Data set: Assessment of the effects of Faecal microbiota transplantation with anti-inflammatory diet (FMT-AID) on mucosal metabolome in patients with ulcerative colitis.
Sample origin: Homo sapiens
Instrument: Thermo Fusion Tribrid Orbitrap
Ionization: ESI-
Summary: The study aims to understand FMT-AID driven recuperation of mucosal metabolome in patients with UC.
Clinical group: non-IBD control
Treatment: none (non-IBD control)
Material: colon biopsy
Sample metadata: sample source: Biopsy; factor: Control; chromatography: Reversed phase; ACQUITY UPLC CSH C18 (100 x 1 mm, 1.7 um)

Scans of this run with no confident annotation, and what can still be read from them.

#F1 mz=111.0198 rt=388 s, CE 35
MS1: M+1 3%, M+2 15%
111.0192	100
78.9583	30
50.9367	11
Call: Tentative composition C4H3N2O2-. This scan alone may not settle the call.

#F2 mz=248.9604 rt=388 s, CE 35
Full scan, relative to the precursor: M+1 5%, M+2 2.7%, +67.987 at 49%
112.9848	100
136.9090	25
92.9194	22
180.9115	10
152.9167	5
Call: Reads as inorganic or metal-containing ion. This scan alone may not settle the call. Estimated probability 0.78.

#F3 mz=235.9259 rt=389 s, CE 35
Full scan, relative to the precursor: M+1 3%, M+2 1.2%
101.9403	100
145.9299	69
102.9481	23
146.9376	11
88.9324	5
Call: Reads as inorganic or metal-containing ion. Estimated probability 0.80.

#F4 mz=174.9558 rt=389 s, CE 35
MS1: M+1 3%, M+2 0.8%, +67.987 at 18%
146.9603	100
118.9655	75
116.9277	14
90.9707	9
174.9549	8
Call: Probably not a sample metabolite as such: calcium adduct ion, CaC3H3O6-. Estimated probability 0.89.

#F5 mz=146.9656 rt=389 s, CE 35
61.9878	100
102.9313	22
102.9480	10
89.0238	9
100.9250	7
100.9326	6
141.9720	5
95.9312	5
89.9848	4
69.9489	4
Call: Reads as inorganic or metal-containing ion. This scan alone may not settle the call. Estimated probability 0.78.

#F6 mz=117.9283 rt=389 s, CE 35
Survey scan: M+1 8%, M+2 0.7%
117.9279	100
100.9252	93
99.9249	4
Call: Reads as inorganic or metal-containing ion. Estimated probability 0.65.

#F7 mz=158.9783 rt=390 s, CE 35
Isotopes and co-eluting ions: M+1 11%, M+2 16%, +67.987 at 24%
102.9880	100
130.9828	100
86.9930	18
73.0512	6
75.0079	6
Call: Probably not a sample metabolite as such: magnesium adduct ion, MgC3H3O6-. Estimated probability 0.86.

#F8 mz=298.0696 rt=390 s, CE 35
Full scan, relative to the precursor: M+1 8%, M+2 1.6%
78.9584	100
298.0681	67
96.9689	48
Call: Likely O=C(O)C1CCCN1CC(O)C(O)COP(=O)(O)O (C9H18NO8P, [M-H]-). Estimated probability 0.75.
Possible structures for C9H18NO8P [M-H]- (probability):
O=C(O)C1CCCN1CC(O)C(O)COP(=O)(O)O, p=0.75
none of these, p=0.25
Fragment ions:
78.9584 O3P- metaphosphate
96.9689 H2O4P- dihydrogen phosphate
298.0681 precursor

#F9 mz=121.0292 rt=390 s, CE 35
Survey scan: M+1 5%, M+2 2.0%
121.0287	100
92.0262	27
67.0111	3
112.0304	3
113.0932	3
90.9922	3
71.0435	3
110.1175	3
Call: The ion is C7H5O2-. This scan alone may not settle the call. Estimated probability 0.95.
Fragment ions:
92.0262 C6H4O-•
121.0287 precursor

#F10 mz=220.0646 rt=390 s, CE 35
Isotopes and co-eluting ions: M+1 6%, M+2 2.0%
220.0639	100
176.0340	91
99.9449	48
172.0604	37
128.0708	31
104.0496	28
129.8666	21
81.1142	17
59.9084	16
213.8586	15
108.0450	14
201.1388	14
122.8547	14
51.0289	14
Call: The ion is C8H14NO4S-. This scan alone may not settle the call. Much of the strong signal is not assigned to this ion.

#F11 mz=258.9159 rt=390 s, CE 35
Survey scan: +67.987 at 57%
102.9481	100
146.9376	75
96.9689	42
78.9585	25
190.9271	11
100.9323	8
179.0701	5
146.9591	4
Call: Reads as inorganic or metal-containing ion. Estimated probability 0.80.

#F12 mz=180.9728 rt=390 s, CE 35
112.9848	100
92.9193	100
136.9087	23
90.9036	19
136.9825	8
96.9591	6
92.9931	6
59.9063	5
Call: Reads as inorganic or metal-containing ion. Estimated probability 0.80. The spectrum may be mixed.

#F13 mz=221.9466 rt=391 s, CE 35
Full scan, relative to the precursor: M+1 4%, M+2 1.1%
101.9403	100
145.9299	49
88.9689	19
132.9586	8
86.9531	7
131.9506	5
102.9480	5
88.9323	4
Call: Reads as inorganic or metal-containing ion. Estimated probability 0.80.

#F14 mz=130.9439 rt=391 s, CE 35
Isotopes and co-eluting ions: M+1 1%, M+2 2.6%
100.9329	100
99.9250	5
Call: Reads as inorganic or metal-containing ion. Estimated probability 0.80.

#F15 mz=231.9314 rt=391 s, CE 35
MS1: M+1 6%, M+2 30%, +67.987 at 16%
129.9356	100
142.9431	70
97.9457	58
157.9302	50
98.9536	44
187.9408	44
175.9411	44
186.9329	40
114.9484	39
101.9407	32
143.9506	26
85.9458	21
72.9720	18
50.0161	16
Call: Reads as inorganic or metal-containing ion. Estimated probability 0.80.

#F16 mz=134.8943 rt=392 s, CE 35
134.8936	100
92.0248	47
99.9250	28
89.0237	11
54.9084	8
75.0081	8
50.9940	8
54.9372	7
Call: Reads as inorganic or metal-containing ion. This scan alone may not settle the call. Estimated probability 0.78. The spectrum may be mixed.

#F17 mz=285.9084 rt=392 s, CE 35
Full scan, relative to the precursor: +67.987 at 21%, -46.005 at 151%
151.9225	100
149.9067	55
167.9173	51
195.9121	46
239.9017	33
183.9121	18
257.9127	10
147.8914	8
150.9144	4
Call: Reads as inorganic or metal-containing ion. Estimated probability 0.80.

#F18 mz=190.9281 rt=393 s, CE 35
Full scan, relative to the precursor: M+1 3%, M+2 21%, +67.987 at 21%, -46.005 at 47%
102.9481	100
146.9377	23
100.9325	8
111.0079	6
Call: Reads as inorganic or metal-containing ion. Estimated probability 0.80.

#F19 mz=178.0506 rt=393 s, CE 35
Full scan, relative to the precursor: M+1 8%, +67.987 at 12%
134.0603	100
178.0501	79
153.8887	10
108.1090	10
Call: Tentative composition C9H8NO3-. Estimated probability 0.54.
Possible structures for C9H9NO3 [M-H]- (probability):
4-Acetamidobenzoic acid, CC(=O)Nc1ccc(C(=O)O)cc1, p=0.29
none of these, p=0.71
Fragment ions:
134.0603 C8H8NO- (CO2 lost)
178.0501 precursor

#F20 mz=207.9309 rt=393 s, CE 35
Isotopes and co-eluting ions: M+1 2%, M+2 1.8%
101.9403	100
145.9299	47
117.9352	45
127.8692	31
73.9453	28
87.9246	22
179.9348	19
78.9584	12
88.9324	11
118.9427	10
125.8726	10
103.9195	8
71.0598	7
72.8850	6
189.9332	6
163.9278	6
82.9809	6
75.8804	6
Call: Reads as inorganic or metal-containing ion. Estimated probability 0.80.

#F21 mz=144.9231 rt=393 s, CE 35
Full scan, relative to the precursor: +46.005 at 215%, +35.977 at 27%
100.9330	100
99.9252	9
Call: Reads as inorganic or metal-containing ion. Estimated probability 0.80.

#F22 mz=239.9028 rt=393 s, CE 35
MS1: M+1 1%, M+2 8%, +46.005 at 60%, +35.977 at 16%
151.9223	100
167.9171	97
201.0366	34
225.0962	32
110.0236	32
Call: Reads as inorganic or metal-containing ion. This scan alone may not settle the call. Estimated probability 0.78.
